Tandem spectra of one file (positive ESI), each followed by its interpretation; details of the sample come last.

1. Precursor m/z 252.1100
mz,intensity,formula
136.0626,999,C7H8N2O+•
137.0458,220,C5H5N4O+
252.1095,179,C10H14N5O3+ precursor
117.0549,71,C5H9O3+
137.0672,66,
Call: Tentatively Deoxyadenosine, Nc1ncnc2c1ncn2C1CC(O)C(CO)O1 (C10H13N5O3, [M+H]+). Eluted at 0.5 min.
Chance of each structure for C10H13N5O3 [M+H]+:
60% Deoxyadenosine, Nc1ncnc2c1ncn2C1CC(O)C(CO)O1
4% 5'-deoxyadenosine, CC1OC(n2cnc3c(N)ncnc32)C(O)C1O
4% cordycepin, Nc1ncnc2c1ncn2C1OC(CO)CC1O
32% none of these

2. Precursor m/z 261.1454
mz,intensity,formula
86.0964,999,C5H12N+
261.1447,780,C11H21N2O5+ precursor
148.0622,386,C8H8N2O+•
87.0997,125,
147.1176,113,
199.0205,64,
253.0251,62,
221.1192,59,
245.0873,52,
168.0665,49,
239.0280,48,
158.0782,44,
155.0011,43,
188.0840,43,
105.0675,40,
171.1124,40,
196.0367,38,
84.0796,37,
Call: Likely formula C11H20N2O5 ([M+H]+, ion C11H21N2O5+). Class: Carboxylic acids and derivatives. Eluted at 0.5 min.

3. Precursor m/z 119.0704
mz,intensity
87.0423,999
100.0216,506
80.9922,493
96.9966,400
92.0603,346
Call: Tentative composition C5H11O3+. This scan alone may not settle the call. Eluted at 0.6 min.

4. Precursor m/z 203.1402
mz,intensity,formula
86.0967,999,C5H12N+
203.1397,422,C9H19N2O3+ precursor
156.0641,68,
87.0988,65,
158.1157,59,
157.1358,47,
130.0509,46,
144.0672,46,
195.0590,39,
159.0333,36,
177.0516,33,
156.1410,32,
186.1157,31,
80.0251,30,
171.0590,28,
191.0425,28,
85.0643,25,
149.9568,25,
Call: Likely formula C9H18N2O3 ([M+H]+, ion C9H19N2O3+). This scan alone may not settle the call. Eluted at 0.6 min.
Chance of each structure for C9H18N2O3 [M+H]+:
20% Leu-ala, CC(C)CC(N)C(=O)NC(C)C(=O)O
5% H-ile-ala-oh, CCC(C)C(N)C(=O)NC(C)C(=O)O
75% none of these

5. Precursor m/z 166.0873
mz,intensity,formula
120.0806,999,C8H10N+
166.0861,322,C9H12NO2+ precursor
121.0845,102,
142.9644,37,
131.0504,36,
125.9890,29,
102.9688,27,
120.0537,27,
84.0813,21,
Call: Tentatively Phenylalanine, NC(Cc1ccccc1)C(=O)O (C9H11NO2, [M+H]+). This scan alone may not settle the call. Eluted at 0.6 min.
Chance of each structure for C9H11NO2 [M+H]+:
52% Phenylalanine, NC(Cc1ccccc1)C(=O)O
48% none of these

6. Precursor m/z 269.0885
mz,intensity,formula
117.0551,999,C5H9O3+
153.0398,917,C5H5N4O2+
99.0434,287,C5H7O2+
81.0326,149,C5H5O+
120.0791,117,
154.0456,117,
196.1361,93,
88.0765,73,C4H10NO+
110.0358,73,
122.1000,63,
136.0159,60,
113.0221,58,
200.0264,56,
127.0834,54,
152.0706,54,C8H10NO2+
162.1269,54,
252.1000,52,
118.0604,50,
Call: Likely formula C10H12N4O5 ([M+H]+, ion C10H13N4O5+). Eluted at 0.7 min.
Chance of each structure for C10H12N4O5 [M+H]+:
21% O=c1[nH]c(=O)c2ncn(C3CC(O)C(CO)O3)c2[nH]1
4% O=c1[nH]c(=O)n(C2CC(O)C(CO)O2)c2[nH]ncc12
3% O=c1[nH]cnc2c1[nH]c(=O)n2C1CC(O)C(CO)O1
72% none of these

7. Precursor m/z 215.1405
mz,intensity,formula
116.0713,999,C5H10NO2+
215.1391,805,C10H19N2O3+ precursor
117.0576,101,C8H7N+•
199.2136,62,
172.9563,54,
184.0949,51,
115.8967,45,
189.1561,44,
200.1428,42,
86.9887,41,
101.0721,41,
117.0757,41,
196.0693,39,
168.1118,38,
124.0819,36,
197.0474,36,
100.0789,33,
116.1121,32,
Call: Likely formula C10H18N2O3 ([M+H]+, ion C10H19N2O3+). Class: Carboxylic acids and derivatives. This scan alone may not settle the call. Eluted at 0.7 min.

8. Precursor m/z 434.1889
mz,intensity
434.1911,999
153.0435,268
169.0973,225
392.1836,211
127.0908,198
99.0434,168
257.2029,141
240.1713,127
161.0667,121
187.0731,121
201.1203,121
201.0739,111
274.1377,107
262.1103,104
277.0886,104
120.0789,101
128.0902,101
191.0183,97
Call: Tentative composition C25H28N3O2S+. This scan alone may not settle the call. Eluted at 0.7 min.

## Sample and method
Species: Homo sapiens
MS platform: maXis
Study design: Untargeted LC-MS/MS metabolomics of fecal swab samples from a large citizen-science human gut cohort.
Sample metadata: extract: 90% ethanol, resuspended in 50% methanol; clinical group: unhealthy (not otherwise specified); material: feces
Study: AmericanGut3K dataset
Keywords: Fecal
